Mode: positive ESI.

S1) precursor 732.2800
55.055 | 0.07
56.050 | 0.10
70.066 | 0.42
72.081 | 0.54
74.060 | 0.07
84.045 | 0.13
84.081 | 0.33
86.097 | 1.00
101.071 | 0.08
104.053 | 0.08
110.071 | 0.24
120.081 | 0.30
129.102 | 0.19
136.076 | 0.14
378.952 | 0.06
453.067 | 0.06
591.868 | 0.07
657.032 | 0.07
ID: Fragments with one fitting formula: 136.076 C8H10NO+, 120.081 C8H10N+, 110.071 C5H8N3+, 101.071 C4H9N2O+, 86.097 C5H12N+, 84.081 C5H10N+, 84.045 C4H6NO+, 74.060 C3H8NO+, 72.081 C4H10N+, 70.066 C4H8N+, 56.050 C3H6N+, 55.055 C4H7+. Commonly read as 120.081 (phenylalanine immonium), 110.071 (histidine immonium), 86.097 (leucine or isoleucine immonium), though other structures fit. Eluted at 325 s.

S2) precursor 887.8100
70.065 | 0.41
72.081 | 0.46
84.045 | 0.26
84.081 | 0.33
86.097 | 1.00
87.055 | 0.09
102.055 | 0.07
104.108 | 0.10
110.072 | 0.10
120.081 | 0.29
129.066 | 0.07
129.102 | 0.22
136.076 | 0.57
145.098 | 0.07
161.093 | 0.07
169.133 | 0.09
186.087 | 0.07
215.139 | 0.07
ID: Fragments with one fitting formula: 145.098 C6H13N2O2+, 136.076 C8H10NO+, 129.066 C5H9N2O2+, 120.081 C8H10N+, 110.072 C5H8N3+, 104.108 C5H14NO+, 102.055 C4H8NO2+, 87.055 C3H7N2O+, 86.097 C5H12N+, 84.081 C5H10N+, 84.045 C4H6NO+, 72.081 C4H10N+, 70.065 C4H8N+. Commonly read as 136.076 (tyrosine immonium), 120.081 (phenylalanine immonium), 86.097 (leucine or isoleucine immonium), though other structures fit. Eluted at 369 s.

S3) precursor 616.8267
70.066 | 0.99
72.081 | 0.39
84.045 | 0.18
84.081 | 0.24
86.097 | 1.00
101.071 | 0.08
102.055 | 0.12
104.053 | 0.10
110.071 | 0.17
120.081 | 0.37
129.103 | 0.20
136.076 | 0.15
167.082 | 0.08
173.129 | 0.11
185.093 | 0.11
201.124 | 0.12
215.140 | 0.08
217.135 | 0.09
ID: Fragments with one fitting formula: 173.129 C8H17N2O2+, 167.082 C8H11N2O2+, 136.076 C8H10NO+, 120.081 C8H10N+, 110.071 C5H8N3+, 102.055 C4H8NO2+, 101.071 C4H9N2O+, 86.097 C5H12N+, 84.081 C5H10N+, 84.045 C4H6NO+, 72.081 C4H10N+, 70.066 C4H8N+. Commonly read as 120.081 (phenylalanine immonium), 110.071 (histidine immonium), 86.097 (leucine or isoleucine immonium), though other structures fit. Eluted at 190 s.

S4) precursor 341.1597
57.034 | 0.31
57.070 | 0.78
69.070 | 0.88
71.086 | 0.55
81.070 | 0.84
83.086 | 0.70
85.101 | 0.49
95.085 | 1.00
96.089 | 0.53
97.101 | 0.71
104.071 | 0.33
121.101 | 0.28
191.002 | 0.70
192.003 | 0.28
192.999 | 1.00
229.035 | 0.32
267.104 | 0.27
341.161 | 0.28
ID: Tentative composition C17H25O7+. Eluted at 486 s.
Peaks: m/z 57.034 C3H5O+; m/z 57.070 C4H9+; m/z 69.070 C5H9+; m/z 71.086 C5H11+; m/z 81.070 C6H9+; m/z 83.086 C6H11+; m/z 85.101 C6H13+; m/z 95.085 C7H11+; m/z 97.101 C7H13+; m/z 121.101 C9H13+; m/z 229.035 C9H9O7+; m/z 341.161 precursor

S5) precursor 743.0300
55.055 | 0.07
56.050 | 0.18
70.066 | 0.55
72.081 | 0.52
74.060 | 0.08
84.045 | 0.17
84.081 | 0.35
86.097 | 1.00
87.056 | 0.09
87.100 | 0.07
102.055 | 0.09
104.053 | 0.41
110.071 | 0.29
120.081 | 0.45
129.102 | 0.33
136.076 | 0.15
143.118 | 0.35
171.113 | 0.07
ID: Fragments with one fitting formula: 171.113 C8H15N2O2+, 143.118 C7H15N2O+, 136.076 C8H10NO+, 120.081 C8H10N+, 110.071 C5H8N3+, 102.055 C4H8NO2+, 87.056 C3H7N2O+, 86.097 C5H12N+, 84.081 C5H10N+, 84.045 C4H6NO+, 74.060 C3H8NO+, 72.081 C4H10N+, 70.066 C4H8N+, 56.050 C3H6N+, 55.055 C4H7+. Commonly read as 120.081 (phenylalanine immonium), 110.071 (histidine immonium), 86.097 (leucine or isoleucine immonium), though other structures fit. Eluted at 271 s.

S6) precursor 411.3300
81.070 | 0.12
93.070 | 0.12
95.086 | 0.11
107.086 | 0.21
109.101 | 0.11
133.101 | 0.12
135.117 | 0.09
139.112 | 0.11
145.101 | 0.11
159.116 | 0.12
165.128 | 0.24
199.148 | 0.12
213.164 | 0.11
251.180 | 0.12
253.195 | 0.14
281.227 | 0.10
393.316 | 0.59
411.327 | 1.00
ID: Fragments with one fitting formula: 165.128 C11H17O+, 159.116 C12H15+, 145.101 C11H13+, 139.112 C9H15O+, 135.117 C10H15+, 133.101 C10H13+, 109.101 C8H13+, 107.086 C8H11+, 95.086 C7H11+, 93.070 C7H9+, 81.070 C6H9+. Eluted at 264 s.

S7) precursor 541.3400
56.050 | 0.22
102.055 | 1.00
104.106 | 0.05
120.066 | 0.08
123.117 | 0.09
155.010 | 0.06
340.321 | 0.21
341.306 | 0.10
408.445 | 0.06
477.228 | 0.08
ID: Formula candidates: C28H50N2O6P+, score 0.09. Fragments with one fitting formula: 123.117 C9H15+, 120.066 C4H10NO3+, 102.055 C4H8NO2+, 56.050 C3H6N+. Eluted at 420 s.

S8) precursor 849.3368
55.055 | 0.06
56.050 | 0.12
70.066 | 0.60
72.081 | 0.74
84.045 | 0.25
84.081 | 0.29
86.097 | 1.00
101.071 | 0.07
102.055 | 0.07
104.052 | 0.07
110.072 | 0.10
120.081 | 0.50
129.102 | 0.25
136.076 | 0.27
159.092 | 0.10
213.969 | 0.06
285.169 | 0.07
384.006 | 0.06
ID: Fragments with one fitting formula: 159.092 C10H11N2+, 136.076 C8H10NO+, 120.081 C8H10N+, 110.072 C5H8N3+, 102.055 C4H8NO2+, 101.071 C4H9N2O+, 86.097 C5H12N+, 84.081 C5H10N+, 84.045 C4H6NO+, 72.081 C4H10N+, 70.066 C4H8N+, 56.050 C3H6N+, 55.055 C4H7+. Commonly read as 136.076 (tyrosine immonium), 120.081 (phenylalanine immonium), 86.097 (leucine or isoleucine immonium), though other structures fit. Eluted at 346 s.

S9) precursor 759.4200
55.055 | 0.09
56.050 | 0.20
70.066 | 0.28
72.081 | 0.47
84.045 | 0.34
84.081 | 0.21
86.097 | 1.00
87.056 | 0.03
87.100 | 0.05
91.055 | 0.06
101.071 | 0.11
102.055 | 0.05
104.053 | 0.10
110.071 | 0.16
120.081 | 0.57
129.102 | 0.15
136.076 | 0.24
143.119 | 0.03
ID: Fragments with one fitting formula: 136.076 C8H10NO+, 120.081 C8H10N+, 110.071 C5H8N3+, 102.055 C4H8NO2+, 101.071 C4H9N2O+, 91.055 C7H7+, 86.097 C5H12N+, 84.081 C5H10N+, 84.045 C4H6NO+, 72.081 C4H10N+, 70.066 C4H8N+, 56.050 C3H6N+, 55.055 C4H7+. Commonly read as 136.076 (tyrosine immonium), 120.081 (phenylalanine immonium), 110.071 (histidine immonium), though other structures fit. Eluted at 331 s.

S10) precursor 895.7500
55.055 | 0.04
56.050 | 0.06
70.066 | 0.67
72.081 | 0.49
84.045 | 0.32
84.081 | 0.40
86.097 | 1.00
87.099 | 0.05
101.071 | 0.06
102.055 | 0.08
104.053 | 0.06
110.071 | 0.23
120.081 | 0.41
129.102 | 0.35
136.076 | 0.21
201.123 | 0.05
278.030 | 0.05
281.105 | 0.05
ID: Fragments with one fitting formula: 136.076 C8H10NO+, 120.081 C8H10N+, 110.071 C5H8N3+, 102.055 C4H8NO2+, 101.071 C4H9N2O+, 86.097 C5H12N+, 84.081 C5H10N+, 84.045 C4H6NO+, 72.081 C4H10N+, 70.066 C4H8N+, 56.050 C3H6N+. Commonly read as 136.076 (tyrosine immonium), 120.081 (phenylalanine immonium), 110.071 (histidine immonium), though other structures fit. Eluted at 326 s.

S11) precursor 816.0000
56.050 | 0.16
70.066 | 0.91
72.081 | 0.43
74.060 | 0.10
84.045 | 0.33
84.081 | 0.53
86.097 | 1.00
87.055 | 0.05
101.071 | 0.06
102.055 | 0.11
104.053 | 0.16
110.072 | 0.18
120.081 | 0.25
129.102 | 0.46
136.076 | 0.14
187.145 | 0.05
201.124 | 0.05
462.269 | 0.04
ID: Fragments with one fitting formula: 136.076 C8H10NO+, 120.081 C8H10N+, 110.072 C5H8N3+, 102.055 C4H8NO2+, 101.071 C4H9N2O+, 86.097 C5H12N+, 84.081 C5H10N+, 84.045 C4H6NO+, 74.060 C3H8NO+, 72.081 C4H10N+, 70.066 C4H8N+, 56.050 C3H6N+. Commonly read as 120.081 (phenylalanine immonium), 110.072 (histidine immonium), 86.097 (leucine or isoleucine immonium), though other structures fit. Eluted at 246 s.

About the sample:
Species: Mus musculus
Instrument: Q Exactive
Extract: methanol-water (1:1)
Method: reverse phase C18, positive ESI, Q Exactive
Material: jejunum
Dataset: ABX 3D Mouse Plates 1-16
Tags: 3DMouse
